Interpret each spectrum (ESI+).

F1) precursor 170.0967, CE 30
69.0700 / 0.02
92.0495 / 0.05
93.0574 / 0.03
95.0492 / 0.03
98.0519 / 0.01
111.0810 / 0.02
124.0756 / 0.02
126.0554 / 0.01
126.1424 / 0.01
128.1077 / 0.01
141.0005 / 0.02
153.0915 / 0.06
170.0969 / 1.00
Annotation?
Ion formula C12H12N+; adduct and structure open. It comes off at 188 s.

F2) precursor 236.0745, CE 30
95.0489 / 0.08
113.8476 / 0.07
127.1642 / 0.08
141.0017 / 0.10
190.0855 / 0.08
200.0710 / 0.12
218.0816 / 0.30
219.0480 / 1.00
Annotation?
Tentative composition C12H14NO2S+. A better scan would help confirm this. It comes off at 187 s.
Annotated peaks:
  219.0480 C12H11O2S+ loss of NH3
  200.0710 C12H10NO2+ loss of H4S
  141.0017 C6H5O2S+ loss of C6H9N
  95.0489 C6H7O+

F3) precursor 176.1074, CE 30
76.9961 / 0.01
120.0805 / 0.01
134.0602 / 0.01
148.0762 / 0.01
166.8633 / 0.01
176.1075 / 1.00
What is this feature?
Tentative composition C11H14NO+. It comes off at 188 s.
Annotated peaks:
  176.1075 precursor
  148.0762 C9H10NO+ loss of C2H4
  134.0602 C8H8NO+ loss of C3H6
  120.0805 C8H10N+ loss of C3H4O
Ranked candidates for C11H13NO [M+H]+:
  4-ethoxy-6,7-dihydroquinoline, CCOc1ccnc2c1=CCCC=2, p=0.08
  C=CCc1cnc(O)c2c1CCC2 (in silico), p=0.06
  none of these, p=0.86

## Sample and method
Species: Homo sapiens
Acquired on: Thermo Q Exactive Plus Orbitrap
Run details: method: HILIC, positive mode; material: jejunum lumen supernatant; time: time point 8; factor: Time point 8
Data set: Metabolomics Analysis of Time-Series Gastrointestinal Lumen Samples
